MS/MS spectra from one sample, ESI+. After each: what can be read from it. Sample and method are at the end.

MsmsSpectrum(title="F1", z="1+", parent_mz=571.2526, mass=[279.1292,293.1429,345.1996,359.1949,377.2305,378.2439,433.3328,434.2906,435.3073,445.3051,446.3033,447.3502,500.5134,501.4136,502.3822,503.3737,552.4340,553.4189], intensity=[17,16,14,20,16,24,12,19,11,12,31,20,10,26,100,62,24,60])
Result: Ion formula probably C31H39O10+. This scan alone may not settle the call. Much of the strong signal is not assigned to this ion. RT 496 s.

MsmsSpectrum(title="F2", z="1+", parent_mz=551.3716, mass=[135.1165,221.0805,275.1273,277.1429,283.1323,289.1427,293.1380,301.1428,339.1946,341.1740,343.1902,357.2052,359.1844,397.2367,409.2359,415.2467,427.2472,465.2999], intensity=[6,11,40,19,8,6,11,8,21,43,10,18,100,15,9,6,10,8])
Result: Likely formula C35H50O5 ([M+H]+, ion C35H51O5+). Confidence 0.74. RT 501 s.
Peaks: 135.1165 C10H15+ | 221.0805 C12H13O4+ | 275.1273 C16H19O4+ | 277.1429 C16H21O4+ | 283.1323 C18H19O3+ | 289.1427 C17H21O4+ | 293.1380 C16H21O5+ | 301.1428 C18H21O4+ | 339.1946 C22H27O3+ | 341.1740 C21H25O4+ | 343.1902 C21H27O4+ | 357.2052 C22H29O4+ | 359.1844 C21H27O5+ | 397.2367 C25H33O4+ | 409.2359 C26H33O4+ | 415.2467 C25H35O5+ | 427.2472 C26H35O5+ | 465.2999 C30H41O4+ loss of C5H10O

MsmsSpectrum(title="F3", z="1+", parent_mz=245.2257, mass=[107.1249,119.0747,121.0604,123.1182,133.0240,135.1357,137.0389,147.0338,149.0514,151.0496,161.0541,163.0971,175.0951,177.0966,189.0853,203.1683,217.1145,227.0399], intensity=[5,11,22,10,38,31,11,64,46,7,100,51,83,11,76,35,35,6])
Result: The ion is C18H29+. This scan alone may not settle the call. Much of the strong signal is not assigned to this ion. RT 512 s.

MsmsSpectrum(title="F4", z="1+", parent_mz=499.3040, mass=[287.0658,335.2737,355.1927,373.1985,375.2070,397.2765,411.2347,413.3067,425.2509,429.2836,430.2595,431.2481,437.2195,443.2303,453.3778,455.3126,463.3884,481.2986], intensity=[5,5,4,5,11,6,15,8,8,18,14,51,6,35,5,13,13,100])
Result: Ion formula probably C30H43O6+. Much of the strong signal is not assigned to this ion. RT 526 s.

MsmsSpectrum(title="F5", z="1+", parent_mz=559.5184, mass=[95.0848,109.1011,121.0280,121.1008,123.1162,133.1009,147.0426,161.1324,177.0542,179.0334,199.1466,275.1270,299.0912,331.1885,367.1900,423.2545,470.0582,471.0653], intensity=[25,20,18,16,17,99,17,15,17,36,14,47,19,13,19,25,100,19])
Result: Ion formula probably C36H67N2O2+. This ion alone may not settle the call. RT 510 s.

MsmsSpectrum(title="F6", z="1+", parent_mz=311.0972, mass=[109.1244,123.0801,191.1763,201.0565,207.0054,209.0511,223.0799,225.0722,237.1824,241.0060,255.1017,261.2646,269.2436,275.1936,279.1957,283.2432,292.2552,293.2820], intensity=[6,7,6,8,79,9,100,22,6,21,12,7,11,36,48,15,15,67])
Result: Reads as siloxane background ion. This scan alone may not settle the call. Confidence 0.93. RT 511 s.

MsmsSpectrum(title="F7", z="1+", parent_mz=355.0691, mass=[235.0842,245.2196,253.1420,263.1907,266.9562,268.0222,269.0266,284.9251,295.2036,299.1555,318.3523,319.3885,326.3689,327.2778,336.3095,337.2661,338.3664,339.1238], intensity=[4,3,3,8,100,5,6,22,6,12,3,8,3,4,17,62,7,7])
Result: Reads as siloxane background ion. This scan alone may not settle the call. Confidence 0.93. RT 538 s.

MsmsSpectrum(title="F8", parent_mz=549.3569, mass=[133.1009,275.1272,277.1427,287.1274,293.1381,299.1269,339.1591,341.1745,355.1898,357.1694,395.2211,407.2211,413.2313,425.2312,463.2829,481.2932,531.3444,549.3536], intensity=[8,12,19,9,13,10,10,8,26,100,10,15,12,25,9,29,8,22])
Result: Ion formula probably C36H45N4O+. This scan alone may not settle the call. Confidence 0.65. RT 519 s.
Peaks: 133.1009 C10H13+ | 287.1274 C18H15N4+ | 293.1381 C17H17N4O+ | 339.1591 C22H19N4+ | 341.1745 C22H21N4+ | 355.1898 C23H23N4+ | 357.1694 C22H21N4O+ | 395.2211 C26H27N4+ | 407.2211 C27H27N4+ | 413.2313 C26H29N4O+ | 425.2312 C27H29N4O+ | 463.2829 C31H35N4+ loss of C5H10O | 481.2932 C31H37N4O+ loss of C5H8 | 549.3536 C36H45N4O+ (precursor)

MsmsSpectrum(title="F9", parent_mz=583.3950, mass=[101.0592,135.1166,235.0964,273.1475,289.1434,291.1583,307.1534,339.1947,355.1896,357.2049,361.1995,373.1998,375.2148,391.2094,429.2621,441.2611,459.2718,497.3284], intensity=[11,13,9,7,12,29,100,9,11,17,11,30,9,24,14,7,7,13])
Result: Likely formula C36H54O6 ([M+H]+, ion C36H55O6+). Confidence 0.88. RT 508 s.
Peaks: 101.0592 C5H9O2+ | 135.1166 C10H15+ | 235.0964 C13H15O4+ | 273.1475 C17H21O3+ | 289.1434 C17H21O4+ | 291.1583 C17H23O4+ | 307.1534 C17H23O5+ | 339.1947 C22H27O3+ | 355.1896 C22H27O4+ | 357.2049 C22H29O4+ | 361.1995 C21H29O5+ | 373.1998 C22H29O5+ | 375.2148 C22H31O5+ | 391.2094 C22H31O6+ | 429.2621 C26H37O5+ | 441.2611 C27H37O5+ | 459.2718 C27H39O6+

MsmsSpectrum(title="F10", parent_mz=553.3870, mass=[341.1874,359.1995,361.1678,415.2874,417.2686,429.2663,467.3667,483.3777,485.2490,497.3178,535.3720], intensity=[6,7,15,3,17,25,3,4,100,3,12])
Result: The ion is C35H53O5+. This scan alone may not settle the call. Much of the strong signal is not assigned to this ion. RT 531 s.

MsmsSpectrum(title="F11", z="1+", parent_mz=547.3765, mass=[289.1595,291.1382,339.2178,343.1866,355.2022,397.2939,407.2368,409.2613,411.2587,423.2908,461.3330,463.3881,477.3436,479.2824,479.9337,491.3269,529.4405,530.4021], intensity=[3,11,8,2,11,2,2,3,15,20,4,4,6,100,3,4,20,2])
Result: Ion formula probably C36H51O4+. This ion alone may not settle the call. Much of the strong signal is not assigned to this ion. RT 503 s.

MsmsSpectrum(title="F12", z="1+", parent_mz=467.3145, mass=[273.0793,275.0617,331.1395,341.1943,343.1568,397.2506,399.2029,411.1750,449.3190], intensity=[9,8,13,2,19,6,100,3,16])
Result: The ion is C30H43O4+. This scan alone may not settle the call. Much of the strong signal is not assigned to this ion. RT 531 s.

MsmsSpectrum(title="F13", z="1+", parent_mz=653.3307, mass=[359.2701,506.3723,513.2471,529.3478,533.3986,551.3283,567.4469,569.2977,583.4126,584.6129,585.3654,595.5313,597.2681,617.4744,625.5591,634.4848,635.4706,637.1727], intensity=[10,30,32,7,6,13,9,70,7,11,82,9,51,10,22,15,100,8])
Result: Ion formula probably C33H50N4NaO6S+. This scan alone may not settle the call. Confidence 0.64. RT 533 s.
Ranked candidates for C33H50N4O6S [M+Na]+: 25% Remikiren, CC(C)(C)S(=O)(=O)CC(Cc1ccccc1)C(=O)NC(Cc1cnc[nH]1)C(=O)NC(CC1CCCCC1)C(O)C(O)C1CC1 | 75% other
Peaks: 551.3283 C31H48N2NaO3S+ | 585.3654 C32H49N4O6+ loss of CHNaS | 597.2681 C29H42N4NaO6S+ loss of C4H8

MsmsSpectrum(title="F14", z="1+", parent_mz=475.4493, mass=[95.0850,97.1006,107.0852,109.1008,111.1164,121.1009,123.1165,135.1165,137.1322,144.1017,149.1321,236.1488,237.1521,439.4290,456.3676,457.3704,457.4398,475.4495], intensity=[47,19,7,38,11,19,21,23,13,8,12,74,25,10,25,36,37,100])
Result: Ion formula probably C32H59O2+. Confidence 0.52. RT 492 s.
Peaks: 95.0850 C7H11+ | 97.1006 C7H13+ | 107.0852 C8H11+ | 109.1008 C8H13+ | 111.1164 C8H15+ | 121.1009 C9H13+ | 123.1165 C9H15+ | 135.1165 C10H15+ | 137.1322 C10H17+ | 149.1321 C11H17+ | 439.4290 C32H55+ loss of 2 H2O | 457.4398 C32H57O+ loss of H2O | 475.4495 C32H59O2+ (precursor)

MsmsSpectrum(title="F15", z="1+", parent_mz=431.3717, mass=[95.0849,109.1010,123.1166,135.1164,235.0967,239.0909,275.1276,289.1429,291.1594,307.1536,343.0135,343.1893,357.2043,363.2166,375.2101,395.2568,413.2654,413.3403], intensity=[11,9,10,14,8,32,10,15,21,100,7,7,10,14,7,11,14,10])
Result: Ion formula probably C25H51O5+. This ion alone may not settle the call. Much of the strong signal is not assigned to this ion. RT 538 s.

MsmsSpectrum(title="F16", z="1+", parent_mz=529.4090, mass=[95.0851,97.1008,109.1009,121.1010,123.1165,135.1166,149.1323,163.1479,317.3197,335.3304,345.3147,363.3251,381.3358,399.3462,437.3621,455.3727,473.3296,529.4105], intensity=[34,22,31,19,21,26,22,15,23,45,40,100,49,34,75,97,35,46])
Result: Ion formula probably C30H57O7+. Confidence 0.56. RT 518 s.
Peaks: 95.0851 C7H11+ | 97.1008 C7H13+ | 109.1009 C8H13+ | 121.1010 C9H13+ | 123.1165 C9H15+ | 135.1166 C10H15+ | 149.1323 C11H17+ | 163.1479 C12H19+ | 317.3197 C23H41+ | 335.3304 C23H43O+ | 363.3251 C24H43O2+ | 381.3358 C24H45O3+ | 399.3462 C24H47O4+ | 437.3621 C27H49O4+ loss of C3H8O3 | 455.3727 C27H51O5+ loss of C3H6O2 | 529.4105 C30H57O7+ (precursor)

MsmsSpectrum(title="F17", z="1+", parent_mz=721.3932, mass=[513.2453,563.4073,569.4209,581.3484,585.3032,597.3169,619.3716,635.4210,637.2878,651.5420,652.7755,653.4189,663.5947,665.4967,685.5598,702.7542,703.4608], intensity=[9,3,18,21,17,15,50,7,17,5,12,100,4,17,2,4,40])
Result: Ion formula probably C43H53N4O6+. This scan alone may not settle the call. Much of the strong signal is not assigned to this ion. RT 524 s.

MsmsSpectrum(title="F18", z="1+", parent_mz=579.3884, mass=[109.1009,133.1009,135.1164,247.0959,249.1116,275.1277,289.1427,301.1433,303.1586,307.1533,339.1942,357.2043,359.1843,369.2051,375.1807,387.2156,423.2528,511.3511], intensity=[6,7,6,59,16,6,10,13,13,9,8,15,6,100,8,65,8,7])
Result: By mass alone: 135.1164 C10H15+, 133.1009 C10H13+, 109.1009 C8H13+. Tentative formulas, best first: C34H51N4O4+ 0.11. RT 540 s.

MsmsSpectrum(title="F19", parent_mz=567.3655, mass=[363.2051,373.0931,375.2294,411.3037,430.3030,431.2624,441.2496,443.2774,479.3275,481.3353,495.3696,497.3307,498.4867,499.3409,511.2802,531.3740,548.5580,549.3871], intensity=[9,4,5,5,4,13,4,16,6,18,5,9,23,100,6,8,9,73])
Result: Ion formula probably C35H51O6+. This scan alone may not settle the call. RT 513 s.

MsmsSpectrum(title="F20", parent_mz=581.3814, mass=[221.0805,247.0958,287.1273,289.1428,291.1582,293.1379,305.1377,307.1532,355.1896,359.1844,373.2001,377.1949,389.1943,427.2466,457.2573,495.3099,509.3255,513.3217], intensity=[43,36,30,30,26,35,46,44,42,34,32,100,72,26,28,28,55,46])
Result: Tentative formulas, best first: C36H53O6+ 0.81. Assuming C36H53O6+: peaks explained: 513.3217 C31H45O6+, 509.3255 C32H45O5+, 495.3099 C31H43O5+, 457.2573 C27H37O6+, 427.2466 C26H35O5+, 389.1943 C22H29O6+, 377.1949 C21H29O6+, 373.2001 C22H29O5+, 359.1844 C21H27O5+, 355.1896 C22H27O4+, 307.1532 C17H23O5+, 305.1377 C17H21O5+, 293.1379 C16H21O5+, 291.1582 C17H23O4+, 289.1428 C17H21O4+, 287.1273 C17H19O4+, 247.0958 C14H15O4+, 221.0805 C12H13O4+. RT 525 s.

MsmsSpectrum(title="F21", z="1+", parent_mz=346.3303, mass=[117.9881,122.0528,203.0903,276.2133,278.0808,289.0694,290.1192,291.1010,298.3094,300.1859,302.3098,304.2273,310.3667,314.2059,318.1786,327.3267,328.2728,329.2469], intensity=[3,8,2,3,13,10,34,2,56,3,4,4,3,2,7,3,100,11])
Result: Ion formula probably C20H44NO3+. Much of the strong signal is not assigned to this ion. RT 513 s.

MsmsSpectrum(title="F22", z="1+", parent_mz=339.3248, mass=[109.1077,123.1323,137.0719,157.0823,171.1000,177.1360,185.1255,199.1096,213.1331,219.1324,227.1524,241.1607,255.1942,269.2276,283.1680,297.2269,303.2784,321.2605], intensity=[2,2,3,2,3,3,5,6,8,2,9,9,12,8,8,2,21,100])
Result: The ion is C22H43O2+. This scan alone may not settle the call. Much of the strong signal is not assigned to this ion. RT 502 s.

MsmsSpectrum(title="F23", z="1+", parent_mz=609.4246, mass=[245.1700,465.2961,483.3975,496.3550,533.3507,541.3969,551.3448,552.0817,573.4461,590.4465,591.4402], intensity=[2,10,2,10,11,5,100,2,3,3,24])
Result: Tentative formulas, best first: C37H57N2O5+ 0.19. RT 496 s.

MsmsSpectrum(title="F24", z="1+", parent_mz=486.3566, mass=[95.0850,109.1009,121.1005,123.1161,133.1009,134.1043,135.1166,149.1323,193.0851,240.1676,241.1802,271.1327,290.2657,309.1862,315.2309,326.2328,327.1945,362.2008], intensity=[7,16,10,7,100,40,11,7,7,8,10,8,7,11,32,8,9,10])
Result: Likely formula C30H44O4 ([M+NH4]+, ion C30H48NO4+). Confidence 0.73. RT 532 s.
Peaks: 95.0850 C7H11+ | 109.1009 C8H13+ | 121.1005 C9H13+ | 123.1161 C9H15+ | 133.1009 C10H13+ | 135.1166 C10H15+ | 149.1323 C11H17+ | 193.0851 C11H13O3+ | 241.1802 C14H25O3+ | 271.1327 C17H19O3+ | 315.2309 C21H31O2+ | 326.2328 C18H32NO4+ | 327.1945 C21H27O3+

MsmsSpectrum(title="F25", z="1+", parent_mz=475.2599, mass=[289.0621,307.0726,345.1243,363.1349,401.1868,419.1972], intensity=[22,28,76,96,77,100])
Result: Losses from the precursor: C4H8 to 419.1972. Tentative formulas, best first: C27H40O5P+ 0.41. RT 515 s.

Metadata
Source given for the study: soil microbial community
Acquired on: LTQ Orbitrap Velos Pro
Study design: Arid grassland soil was dried at 45 C for 7 days to simulate summer drought, then wet to 19% water content. The soil lipidome was profiled over the first 180 min after wet-up, compared with the dry soil at 0 min.
Treatment: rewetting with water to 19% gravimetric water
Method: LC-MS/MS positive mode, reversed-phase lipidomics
Time: 180 min after wet-up
Material: arid grassland soil
Data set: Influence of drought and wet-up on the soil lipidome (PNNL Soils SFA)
Keywords: soil lipidomics, drought, wet-up
